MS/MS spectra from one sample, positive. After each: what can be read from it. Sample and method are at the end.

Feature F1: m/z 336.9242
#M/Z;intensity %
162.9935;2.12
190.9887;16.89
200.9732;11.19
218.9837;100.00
Likely inorganic or metal-containing ion. Retention 1.4 min.

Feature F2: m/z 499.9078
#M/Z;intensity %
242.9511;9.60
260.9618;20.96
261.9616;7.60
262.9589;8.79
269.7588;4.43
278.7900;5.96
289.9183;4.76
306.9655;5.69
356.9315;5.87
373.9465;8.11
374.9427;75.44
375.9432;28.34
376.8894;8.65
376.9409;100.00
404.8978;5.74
Likely inorganic or metal-containing ion. Retention 1.4 min.

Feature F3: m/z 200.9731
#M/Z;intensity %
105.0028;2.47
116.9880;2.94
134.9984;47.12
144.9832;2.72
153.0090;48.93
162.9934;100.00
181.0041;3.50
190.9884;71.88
Probably not a sample metabolite as such: calcium adduct ion, CaC8H3NO3+. Retention 1.4 min.

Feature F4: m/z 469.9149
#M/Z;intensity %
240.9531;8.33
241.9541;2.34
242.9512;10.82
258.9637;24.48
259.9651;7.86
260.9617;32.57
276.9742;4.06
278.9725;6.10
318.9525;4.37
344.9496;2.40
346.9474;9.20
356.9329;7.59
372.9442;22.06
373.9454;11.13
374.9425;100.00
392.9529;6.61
Likely inorganic or metal-containing ion. Retention 1.4 min.

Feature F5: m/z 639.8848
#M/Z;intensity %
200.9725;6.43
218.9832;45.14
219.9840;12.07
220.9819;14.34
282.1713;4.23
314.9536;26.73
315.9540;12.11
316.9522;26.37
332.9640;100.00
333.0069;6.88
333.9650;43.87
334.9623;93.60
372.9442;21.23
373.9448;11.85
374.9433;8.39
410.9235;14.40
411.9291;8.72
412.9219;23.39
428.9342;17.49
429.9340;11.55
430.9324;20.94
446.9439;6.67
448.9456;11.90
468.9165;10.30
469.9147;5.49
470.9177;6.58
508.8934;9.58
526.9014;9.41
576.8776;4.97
Likely inorganic or metal-containing ion. Retention 1.4 min.

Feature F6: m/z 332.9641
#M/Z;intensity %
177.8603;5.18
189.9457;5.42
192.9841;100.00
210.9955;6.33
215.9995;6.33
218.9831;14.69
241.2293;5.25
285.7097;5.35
Likely inorganic or metal-containing ion. Retention 1.4 min.

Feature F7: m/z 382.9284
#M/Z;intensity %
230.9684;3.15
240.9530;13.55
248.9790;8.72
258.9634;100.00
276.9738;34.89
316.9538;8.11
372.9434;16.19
Likely inorganic or metal-containing ion. Retention 1.4 min.

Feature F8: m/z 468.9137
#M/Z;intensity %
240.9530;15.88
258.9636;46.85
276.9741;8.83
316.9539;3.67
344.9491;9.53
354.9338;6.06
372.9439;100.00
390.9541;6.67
Likely inorganic or metal-containing ion. Retention 1.4 min.

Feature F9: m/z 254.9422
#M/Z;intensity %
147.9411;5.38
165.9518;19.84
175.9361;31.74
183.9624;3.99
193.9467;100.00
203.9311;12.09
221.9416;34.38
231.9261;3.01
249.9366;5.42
Likely inorganic or metal-containing ion. Retention 1.4 min.

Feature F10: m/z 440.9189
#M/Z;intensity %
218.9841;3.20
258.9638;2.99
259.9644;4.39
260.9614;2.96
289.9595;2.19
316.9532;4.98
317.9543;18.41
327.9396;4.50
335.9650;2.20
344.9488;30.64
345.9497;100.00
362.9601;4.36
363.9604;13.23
Likely inorganic or metal-containing ion. Retention 1.4 min.

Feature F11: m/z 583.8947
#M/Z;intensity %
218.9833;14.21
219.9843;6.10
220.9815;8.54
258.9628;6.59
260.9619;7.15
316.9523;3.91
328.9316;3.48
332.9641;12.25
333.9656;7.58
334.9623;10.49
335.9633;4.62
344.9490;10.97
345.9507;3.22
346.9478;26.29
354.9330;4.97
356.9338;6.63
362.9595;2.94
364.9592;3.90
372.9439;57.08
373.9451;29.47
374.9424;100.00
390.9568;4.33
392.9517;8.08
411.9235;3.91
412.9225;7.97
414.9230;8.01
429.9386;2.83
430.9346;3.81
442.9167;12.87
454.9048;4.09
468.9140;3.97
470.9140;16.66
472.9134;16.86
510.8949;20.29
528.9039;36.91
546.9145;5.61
Likely inorganic or metal-containing ion. Retention 1.4 min.

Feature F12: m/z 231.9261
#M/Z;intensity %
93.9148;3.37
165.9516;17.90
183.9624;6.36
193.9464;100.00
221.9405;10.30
Likely inorganic or metal-containing ion. Retention 1.4 min.

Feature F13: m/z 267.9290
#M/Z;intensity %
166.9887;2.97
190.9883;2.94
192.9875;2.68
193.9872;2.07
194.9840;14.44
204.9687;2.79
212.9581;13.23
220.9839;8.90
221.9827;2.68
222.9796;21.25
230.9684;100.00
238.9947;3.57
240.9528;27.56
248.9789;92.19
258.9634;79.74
Likely inorganic or metal-containing ion. Retention 1.4 min.

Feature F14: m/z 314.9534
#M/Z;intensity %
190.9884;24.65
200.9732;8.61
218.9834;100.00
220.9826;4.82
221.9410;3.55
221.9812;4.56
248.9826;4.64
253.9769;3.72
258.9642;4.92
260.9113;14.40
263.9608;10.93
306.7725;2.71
Likely inorganic or metal-containing ion. Retention 1.4 min.

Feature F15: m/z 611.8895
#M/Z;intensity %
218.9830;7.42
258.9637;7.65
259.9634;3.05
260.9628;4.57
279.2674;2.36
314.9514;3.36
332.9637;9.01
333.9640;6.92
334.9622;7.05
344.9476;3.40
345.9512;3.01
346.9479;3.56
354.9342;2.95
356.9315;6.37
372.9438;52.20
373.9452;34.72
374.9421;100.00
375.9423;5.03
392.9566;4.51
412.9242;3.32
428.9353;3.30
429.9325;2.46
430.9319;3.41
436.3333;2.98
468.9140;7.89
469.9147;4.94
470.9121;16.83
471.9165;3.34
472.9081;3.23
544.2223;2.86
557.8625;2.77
Likely inorganic or metal-containing ion. Retention 1.4 min.

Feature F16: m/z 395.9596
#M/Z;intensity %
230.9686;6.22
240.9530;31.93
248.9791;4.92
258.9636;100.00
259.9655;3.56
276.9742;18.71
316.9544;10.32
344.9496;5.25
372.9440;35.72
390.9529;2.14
Likely inorganic or metal-containing ion. Retention 1.5 min.

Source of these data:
Organism: Sorghum bicolor
Acquired on: Orbitrap Fusion
Study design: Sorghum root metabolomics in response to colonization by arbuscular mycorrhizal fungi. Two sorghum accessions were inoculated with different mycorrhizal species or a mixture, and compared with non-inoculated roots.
This injection: strain: accession PI56; method: HSS T3 reversed-phase LC, positive ESI, Orbitrap Fusion; material: root
Project: Sorghum Root Metabolomics
Repository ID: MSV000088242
